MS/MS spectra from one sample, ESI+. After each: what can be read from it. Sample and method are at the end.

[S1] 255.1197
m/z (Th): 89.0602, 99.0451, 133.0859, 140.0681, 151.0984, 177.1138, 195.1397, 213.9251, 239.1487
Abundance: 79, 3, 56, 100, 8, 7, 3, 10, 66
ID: Small ions: 133.0859 C6H13O3+, 89.0602 C4H9O2+. Eluted at 1.0 min.

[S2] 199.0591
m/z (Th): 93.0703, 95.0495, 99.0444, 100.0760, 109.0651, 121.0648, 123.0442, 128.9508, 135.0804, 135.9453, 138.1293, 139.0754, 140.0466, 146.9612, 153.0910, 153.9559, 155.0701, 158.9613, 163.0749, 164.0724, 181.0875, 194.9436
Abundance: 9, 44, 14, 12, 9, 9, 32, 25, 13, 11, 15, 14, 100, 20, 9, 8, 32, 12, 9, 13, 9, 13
ion: C7H9+, C6H7O+, C5H7O2+, -, C7H9O+, C8H9O+, C7H7O2+, -, -, -, -, -, C7H8O3+•, -, -, -, C8H11O3+, -, -, -, -, -
ID: [M+H]+ of C9H10O5; a weak lead is Syringic acid, COc1cc(C(=O)O)cc(OC)c1O or something close to it. Likely class: Benzene and substituted derivatives. Eluted at 1.0 min.
Ranked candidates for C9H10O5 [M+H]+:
- Syringic acid, COc1cc(C(=O)O)cc(OC)c1O 0.32
- 3-Hydroxy-4,5-dimethoxybenzoic acid, COc1cc(C(=O)O)cc(O)c1OC 0.16
- none of these 0.52

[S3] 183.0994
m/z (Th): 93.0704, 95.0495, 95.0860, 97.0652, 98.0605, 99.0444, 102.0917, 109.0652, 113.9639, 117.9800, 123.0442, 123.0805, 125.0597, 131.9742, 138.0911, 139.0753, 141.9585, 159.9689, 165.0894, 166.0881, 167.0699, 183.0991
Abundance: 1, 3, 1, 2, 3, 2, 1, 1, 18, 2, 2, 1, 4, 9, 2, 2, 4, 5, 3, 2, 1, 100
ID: Ion formula C6H11N6O+; adduct and structure open. Eluted at 1.0 min.

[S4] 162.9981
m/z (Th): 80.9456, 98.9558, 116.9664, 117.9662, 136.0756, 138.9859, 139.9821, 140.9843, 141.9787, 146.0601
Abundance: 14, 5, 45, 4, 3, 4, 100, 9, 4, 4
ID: Likely inorganic or metal-containing ion. Eluted at 1.0 min.

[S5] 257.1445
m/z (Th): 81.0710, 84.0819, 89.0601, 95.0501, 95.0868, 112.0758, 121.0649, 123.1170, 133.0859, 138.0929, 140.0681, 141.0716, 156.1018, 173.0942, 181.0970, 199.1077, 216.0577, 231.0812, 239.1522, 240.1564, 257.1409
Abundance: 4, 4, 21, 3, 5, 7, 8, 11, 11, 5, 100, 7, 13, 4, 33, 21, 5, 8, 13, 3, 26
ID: Small ions: 112.0758 C6H10NO+. Eluted at 1.1 min.

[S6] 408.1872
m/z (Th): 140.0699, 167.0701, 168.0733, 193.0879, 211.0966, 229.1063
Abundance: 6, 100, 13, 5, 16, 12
ion: -, C9H11O3+, -, -, C11H15O4+, C11H17O5+
ID: [M+NH4]+ of C17H26O10; a weak lead is COc1cc(CC(O)CO)cc(OC)c1OC1OC(CO)C(O)C(O)C1O or something close to it. Eluted at 1.0 min.
Ranked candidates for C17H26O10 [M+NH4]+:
- COc1cc(CC(O)CO)cc(OC)c1OC1OC(CO)C(O)C(O)C1O 0.53
- Todatriol glucoside, COc1cc(CC(O)COC2OC(CO)C(O)C(O)C2O)cc(O)c1OC 0.10
- COc1cc(CC(O)COC2OC(CO)C(O)C(O)C2O)cc(OC)c1O 0.06
- none of these 0.31

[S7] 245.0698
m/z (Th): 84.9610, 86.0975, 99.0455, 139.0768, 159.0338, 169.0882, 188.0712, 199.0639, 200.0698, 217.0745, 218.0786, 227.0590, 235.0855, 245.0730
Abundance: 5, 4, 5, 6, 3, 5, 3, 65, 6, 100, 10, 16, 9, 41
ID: Likely metal adduct ion. Eluted at 1.0 min.

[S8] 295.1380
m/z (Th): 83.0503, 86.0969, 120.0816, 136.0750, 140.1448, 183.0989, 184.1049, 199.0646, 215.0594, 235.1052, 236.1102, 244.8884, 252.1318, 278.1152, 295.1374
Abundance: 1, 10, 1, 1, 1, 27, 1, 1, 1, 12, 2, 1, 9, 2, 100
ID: Losses from the precursor: HNCO to 252.1318. Small ions: 86.0969 C5H12N+. Ranked ion formulas (unconfirmed): C11H20N4NaO4+, score 0.08. Eluted at 1.1 min.

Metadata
Listed for the study as a whole: Homo sapiens, environmental samples
MS platform: Orbitrap (Q-Exactive)
Preparation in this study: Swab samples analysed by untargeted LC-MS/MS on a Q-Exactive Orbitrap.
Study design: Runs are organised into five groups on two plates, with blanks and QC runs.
Sample: material: swab
